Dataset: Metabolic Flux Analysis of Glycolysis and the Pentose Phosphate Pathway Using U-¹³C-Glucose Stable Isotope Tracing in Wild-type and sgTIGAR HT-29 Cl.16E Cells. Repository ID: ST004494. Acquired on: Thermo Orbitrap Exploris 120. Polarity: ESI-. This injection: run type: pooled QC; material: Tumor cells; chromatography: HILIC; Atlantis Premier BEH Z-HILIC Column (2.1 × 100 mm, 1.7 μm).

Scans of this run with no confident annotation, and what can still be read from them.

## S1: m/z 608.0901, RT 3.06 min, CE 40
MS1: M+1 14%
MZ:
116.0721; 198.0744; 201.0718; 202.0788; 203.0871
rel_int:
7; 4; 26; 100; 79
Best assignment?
Fragments with one fitting formula: 116.0721 C5H10NO2-. Candidate ion formulas, none certain: C17H28N3O17P2- (85% of fragment height); C33H17F3N3O4S- (85% of fragment height). Top candidate: [M-H]- of C17H29N3O17P2. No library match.

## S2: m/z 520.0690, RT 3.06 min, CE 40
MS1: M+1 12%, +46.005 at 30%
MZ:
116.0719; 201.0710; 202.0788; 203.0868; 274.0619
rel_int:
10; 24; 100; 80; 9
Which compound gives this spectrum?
Fragments with one fitting formula: 116.0719 C5H10NO2-. Candidate ion formulas, none certain: C17H18N3O16- (90% of fragment height). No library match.

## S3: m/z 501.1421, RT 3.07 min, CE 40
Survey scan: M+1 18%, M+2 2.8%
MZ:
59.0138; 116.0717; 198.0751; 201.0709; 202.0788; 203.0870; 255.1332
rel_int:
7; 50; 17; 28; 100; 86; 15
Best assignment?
Fragments with one fitting formula: 116.0717 C5H10NO2-, 59.0138 C2H3O2-. No confident formula. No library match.

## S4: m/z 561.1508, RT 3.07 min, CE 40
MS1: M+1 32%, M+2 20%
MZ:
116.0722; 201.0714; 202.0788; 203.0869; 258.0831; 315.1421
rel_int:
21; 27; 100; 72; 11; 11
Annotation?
Fragments with one fitting formula: 116.0722 C5H10NO2-. Candidate ion formulas, none certain: C21H29N4O12S- (96% of fragment height). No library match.

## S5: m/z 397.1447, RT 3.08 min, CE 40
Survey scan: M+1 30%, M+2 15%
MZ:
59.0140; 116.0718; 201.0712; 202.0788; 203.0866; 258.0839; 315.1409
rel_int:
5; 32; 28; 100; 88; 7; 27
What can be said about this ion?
Fragments with one fitting formula: 116.0718 C5H10NO2-. No confident formula. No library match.

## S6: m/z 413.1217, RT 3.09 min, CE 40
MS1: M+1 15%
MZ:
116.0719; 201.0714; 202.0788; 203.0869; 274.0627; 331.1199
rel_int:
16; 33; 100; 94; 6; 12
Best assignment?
Fragments with one fitting formula: 116.0719 C5H10NO2-. No confident formula. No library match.

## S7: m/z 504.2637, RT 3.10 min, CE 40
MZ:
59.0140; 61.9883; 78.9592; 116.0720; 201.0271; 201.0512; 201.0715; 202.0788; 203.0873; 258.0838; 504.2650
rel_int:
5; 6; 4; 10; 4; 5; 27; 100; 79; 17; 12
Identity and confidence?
Fragments with one fitting formula: 116.0720 C5H10NO2-, 59.0140 C2H3O2-. No confident formula. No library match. The spectrum may be mixed.

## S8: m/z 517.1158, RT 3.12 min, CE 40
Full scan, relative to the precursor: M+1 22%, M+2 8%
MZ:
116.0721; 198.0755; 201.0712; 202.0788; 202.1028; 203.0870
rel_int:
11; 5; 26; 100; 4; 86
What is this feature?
Fragments with one fitting formula: 116.0721 C5H10NO2-. Candidate ion formulas, none certain: C16H25N2O17- (83% of fragment height). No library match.

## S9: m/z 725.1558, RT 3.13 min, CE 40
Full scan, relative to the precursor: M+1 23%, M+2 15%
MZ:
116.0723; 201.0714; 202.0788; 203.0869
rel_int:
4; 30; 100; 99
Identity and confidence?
Candidate ion formulas, none certain: C31H33O20- (86% of fragment height); C24H38O23P- (86% of fragment height). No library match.

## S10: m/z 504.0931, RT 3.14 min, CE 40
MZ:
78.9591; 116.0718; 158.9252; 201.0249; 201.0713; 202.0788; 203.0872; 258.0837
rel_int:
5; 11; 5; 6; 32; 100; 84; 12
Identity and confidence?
Likely copper adduct ion: CuC14H32NO12Cl-. (p = 0.56) The spectrum may be mixed.

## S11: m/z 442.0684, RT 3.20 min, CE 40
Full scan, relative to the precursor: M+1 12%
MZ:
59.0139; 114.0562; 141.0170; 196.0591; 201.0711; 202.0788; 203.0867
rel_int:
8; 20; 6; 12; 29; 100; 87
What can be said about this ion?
Fragments with one fitting formula: 114.0562 C5H8NO2-, 59.0139 C2H3O2-. No confident formula. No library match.

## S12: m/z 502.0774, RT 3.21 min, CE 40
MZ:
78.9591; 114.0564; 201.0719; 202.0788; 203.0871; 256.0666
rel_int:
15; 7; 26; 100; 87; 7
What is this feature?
Likely copper adduct ion: CuC18H23N4O9-. (p = 0.53) The spectrum may be mixed.

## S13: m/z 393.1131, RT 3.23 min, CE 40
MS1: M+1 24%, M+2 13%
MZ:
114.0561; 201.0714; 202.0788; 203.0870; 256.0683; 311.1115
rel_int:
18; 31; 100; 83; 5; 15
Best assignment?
Fragments with one fitting formula: 114.0561 C5H8NO2-. Candidate ion formulas, none certain: C18H21N2O6S- (86% of fragment height). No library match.

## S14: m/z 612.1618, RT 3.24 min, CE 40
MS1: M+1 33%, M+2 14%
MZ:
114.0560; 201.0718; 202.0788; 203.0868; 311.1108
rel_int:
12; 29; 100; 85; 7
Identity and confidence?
Fragments with one fitting formula: 114.0560 C5H8NO2-. No confident formula. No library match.

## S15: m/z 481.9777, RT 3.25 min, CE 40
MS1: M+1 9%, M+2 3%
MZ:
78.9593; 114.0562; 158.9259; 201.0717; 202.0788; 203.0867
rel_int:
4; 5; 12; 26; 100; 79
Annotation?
Ion formula C9H15N3O14P3-; adduct and structure open. Much of the strong signal is not assigned to this ion.
